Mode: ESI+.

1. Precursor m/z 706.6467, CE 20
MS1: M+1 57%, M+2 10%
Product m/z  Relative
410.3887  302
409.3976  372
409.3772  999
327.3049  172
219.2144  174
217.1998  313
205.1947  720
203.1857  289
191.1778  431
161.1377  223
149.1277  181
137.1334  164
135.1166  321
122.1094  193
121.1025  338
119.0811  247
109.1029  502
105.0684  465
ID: Fragments: 205.1947 C15H25+, 191.1778 C14H23+, 109.1029 C8H13+, 105.0684 C8H9+. Tentative composition C48H84NO2+. Eluted at 543 s.

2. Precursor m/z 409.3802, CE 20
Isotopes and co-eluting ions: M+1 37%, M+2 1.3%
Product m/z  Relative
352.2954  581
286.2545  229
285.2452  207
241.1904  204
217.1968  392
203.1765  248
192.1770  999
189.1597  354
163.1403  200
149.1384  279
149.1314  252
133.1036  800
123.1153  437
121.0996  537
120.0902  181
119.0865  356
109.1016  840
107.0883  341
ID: Fragments: 217.1968 C16H25+, 123.1153 C9H15+, 109.1016 C8H13+. Tentative composition C30H49+. Possibly formed in the source. Much of the strong signal is not assigned to this ion. Eluted at 544 s.

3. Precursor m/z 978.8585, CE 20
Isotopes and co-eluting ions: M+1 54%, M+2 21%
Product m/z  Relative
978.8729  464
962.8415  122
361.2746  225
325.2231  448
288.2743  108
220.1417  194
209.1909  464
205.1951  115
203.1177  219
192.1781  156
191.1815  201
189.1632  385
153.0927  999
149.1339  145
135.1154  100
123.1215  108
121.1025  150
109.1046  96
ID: Fragments with one fitting formula: 149.1339 C11H17+. Eluted at 550 s.

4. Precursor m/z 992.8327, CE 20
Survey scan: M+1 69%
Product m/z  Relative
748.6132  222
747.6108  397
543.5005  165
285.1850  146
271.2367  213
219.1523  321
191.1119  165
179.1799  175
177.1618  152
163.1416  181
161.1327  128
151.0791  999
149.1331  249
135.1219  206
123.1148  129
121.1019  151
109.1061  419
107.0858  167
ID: Fragments with one fitting formula: 149.1331 C11H17+. Eluted at 554 s.

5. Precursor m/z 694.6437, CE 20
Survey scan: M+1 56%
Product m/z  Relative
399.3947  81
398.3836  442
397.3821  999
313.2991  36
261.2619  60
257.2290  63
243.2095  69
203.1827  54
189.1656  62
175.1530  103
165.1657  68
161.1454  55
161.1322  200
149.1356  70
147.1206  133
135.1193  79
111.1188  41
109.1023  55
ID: Main product ions: 399.3947 C29H51+, 397.3821 C29H49+, 161.1322 C12H17+. Tentatively SE 29:1/18:2, CCCCCC=CCC=CCCCCCCCC(=O)OC1CCC2(C)C(=CCC3C2CCC2(C)C(C(C)CCC(CC)C(C)C)CCC32)C1 or a related isomer (C47H80O2, [M+NH4]+). Eluted at 561 s.
Possible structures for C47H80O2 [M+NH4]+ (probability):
SE 29:1/18:2, CCCCCC=CCC=CCCCCCCCC(=O)OC1CCC2(C)C(=CCC3C2CCC2(C)C(C(C)CCC(CC)C(C)C)CCC32)C1 (0.50)
not listed (0.50)

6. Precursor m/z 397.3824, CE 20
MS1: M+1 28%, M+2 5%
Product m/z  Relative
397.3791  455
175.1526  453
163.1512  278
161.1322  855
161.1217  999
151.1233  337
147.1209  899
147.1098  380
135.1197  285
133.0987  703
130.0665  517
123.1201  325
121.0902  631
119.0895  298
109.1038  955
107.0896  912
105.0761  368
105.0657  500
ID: Tentative composition C29H49+. Possibly formed in the source. Much of the strong signal is not assigned to this ion. Eluted at 562 s.

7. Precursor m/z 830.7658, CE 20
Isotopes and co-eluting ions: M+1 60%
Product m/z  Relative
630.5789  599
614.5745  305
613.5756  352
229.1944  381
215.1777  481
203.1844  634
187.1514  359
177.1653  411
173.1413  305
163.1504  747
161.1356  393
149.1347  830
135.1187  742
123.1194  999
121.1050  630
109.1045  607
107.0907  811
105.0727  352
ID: Tentative composition C57H100NO2+. A better scan would help confirm this. Much of the strong signal is not assigned to this ion. Eluted at 565 s.

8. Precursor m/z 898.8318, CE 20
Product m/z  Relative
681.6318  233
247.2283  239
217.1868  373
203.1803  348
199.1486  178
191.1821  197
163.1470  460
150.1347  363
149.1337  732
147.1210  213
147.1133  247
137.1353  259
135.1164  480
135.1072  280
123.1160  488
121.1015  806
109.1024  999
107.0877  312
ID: Fragments with one fitting formula: 149.1337 C11H17+, 109.1024 C8H13+. Eluted at 594 s.

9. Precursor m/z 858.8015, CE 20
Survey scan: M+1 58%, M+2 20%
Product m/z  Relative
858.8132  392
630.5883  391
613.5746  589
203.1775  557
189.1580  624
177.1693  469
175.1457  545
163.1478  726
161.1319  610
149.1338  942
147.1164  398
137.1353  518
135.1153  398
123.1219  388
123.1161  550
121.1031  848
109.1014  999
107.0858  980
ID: Fragments with one fitting formula: 149.1338 C11H17+. Eluted at 595 s.

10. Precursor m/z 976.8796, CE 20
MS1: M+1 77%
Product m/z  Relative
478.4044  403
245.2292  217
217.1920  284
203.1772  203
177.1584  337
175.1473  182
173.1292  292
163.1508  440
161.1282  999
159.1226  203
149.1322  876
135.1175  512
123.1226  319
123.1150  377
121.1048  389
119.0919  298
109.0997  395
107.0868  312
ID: Fragments with one fitting formula: 135.1175 C10H15+, 107.0868 C8H11+. Eluted at 611 s.

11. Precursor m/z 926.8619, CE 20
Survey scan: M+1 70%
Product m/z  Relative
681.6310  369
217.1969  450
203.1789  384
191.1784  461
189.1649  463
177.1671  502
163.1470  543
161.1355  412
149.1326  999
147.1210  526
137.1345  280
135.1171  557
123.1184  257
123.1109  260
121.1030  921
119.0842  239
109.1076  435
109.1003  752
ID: Fragments with one fitting formula: 123.1184 C9H15+. Eluted at 623 s.

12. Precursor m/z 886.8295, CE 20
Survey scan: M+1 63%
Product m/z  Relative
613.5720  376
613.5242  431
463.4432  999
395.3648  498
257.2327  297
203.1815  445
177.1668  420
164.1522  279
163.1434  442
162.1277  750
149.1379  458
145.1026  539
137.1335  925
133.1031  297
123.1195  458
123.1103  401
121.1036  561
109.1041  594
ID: Fragments with one fitting formula: 149.1379 C5H17N4O+, 137.1335 C10H17+. Eluted at 625 s.

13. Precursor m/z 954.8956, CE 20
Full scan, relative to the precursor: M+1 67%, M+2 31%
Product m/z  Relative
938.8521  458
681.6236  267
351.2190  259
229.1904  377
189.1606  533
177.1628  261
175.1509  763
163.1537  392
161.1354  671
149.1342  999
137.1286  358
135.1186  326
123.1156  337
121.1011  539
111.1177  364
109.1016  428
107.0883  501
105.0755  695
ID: Fragments with one fitting formula: 163.1537 C6H19N4O+, 149.1342 C11H17+, 111.1177 C8H15+. Eluted at 655 s.

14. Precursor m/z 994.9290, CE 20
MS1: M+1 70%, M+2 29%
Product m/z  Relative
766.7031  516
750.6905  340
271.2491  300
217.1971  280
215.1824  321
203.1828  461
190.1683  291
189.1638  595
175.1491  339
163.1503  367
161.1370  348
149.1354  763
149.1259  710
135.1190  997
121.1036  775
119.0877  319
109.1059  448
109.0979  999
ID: Tentative composition C69H120NO2+. A better scan would help confirm this. Much of the strong signal is not assigned to this ion. Eluted at 667 s.

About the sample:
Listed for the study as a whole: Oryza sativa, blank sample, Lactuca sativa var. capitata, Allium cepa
Mass spectrometer: Waters Xevo G2 Q-Tof
Sample metadata: growth med: soil (promix and vermiculite); tissue: leaf, stem; organism: Allium tuberosum
Study: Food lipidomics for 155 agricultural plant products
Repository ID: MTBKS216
